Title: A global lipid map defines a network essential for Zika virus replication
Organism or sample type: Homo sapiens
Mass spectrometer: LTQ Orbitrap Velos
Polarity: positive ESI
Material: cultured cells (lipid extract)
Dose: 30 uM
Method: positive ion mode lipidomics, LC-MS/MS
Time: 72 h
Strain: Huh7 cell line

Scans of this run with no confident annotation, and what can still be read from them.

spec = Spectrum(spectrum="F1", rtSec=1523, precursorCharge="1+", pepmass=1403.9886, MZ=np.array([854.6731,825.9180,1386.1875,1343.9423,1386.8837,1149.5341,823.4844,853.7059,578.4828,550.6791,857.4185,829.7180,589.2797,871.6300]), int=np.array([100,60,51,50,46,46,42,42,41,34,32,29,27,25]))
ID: Ion formula probably C77H145O17P2+. This ion alone may not settle the call. Some main peaks are unassigned, so the spectrum may be mixed.

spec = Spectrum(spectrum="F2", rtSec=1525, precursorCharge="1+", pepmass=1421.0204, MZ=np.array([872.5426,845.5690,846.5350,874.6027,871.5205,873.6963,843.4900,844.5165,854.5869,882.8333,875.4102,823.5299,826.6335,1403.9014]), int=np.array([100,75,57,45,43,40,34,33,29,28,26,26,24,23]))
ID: Ion formula probably C77H148NO17P2+. This ion alone may not settle the call. Some main peaks are unassigned, so the spectrum may be mixed.

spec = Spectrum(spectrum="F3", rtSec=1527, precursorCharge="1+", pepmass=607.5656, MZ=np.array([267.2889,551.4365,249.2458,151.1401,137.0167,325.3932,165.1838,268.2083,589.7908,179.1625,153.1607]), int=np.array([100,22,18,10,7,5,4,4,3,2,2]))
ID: Ion formula C39H75O4+; adduct and structure open. This scan alone may not settle the call.

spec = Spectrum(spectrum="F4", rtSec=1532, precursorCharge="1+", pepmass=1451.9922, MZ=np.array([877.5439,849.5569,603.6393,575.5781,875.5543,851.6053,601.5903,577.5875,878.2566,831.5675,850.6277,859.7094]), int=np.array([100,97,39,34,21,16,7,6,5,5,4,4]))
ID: Ion formula probably C79H146NaO17P2+. This scan alone may not settle the call. Some main peaks are unassigned, so the spectrum may be mixed.

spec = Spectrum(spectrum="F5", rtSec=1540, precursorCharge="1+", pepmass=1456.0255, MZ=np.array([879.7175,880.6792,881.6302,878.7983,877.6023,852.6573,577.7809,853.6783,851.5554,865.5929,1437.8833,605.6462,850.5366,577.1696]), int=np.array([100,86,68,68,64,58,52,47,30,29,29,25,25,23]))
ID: Ion formula probably C81H149O17P2+. This ion alone may not settle the call. Some main peaks are unassigned, so the spectrum may be mixed.

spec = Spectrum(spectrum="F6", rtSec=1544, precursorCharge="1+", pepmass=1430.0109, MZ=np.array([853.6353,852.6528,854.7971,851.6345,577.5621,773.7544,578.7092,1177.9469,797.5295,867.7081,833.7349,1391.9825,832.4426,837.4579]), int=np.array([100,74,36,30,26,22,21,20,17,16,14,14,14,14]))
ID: Ion formula probably C79H147O17P2+. This ion alone may not settle the call. Some main peaks are unassigned, so the spectrum may be mixed.

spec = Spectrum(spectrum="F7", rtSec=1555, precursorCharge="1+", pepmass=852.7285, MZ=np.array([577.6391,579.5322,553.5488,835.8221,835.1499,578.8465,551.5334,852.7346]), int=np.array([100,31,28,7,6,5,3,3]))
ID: Ion formula C51H98NO8+; adduct and structure open. This scan alone may not settle the call.

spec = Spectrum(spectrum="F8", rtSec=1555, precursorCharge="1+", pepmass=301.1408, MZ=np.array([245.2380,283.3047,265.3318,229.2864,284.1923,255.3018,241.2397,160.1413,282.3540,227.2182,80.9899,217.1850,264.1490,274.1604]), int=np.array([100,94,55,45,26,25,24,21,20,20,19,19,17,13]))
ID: Ion formula probably C16H22NaO4+. This scan alone may not settle the call. Some main peaks are unassigned, so the spectrum may be mixed.
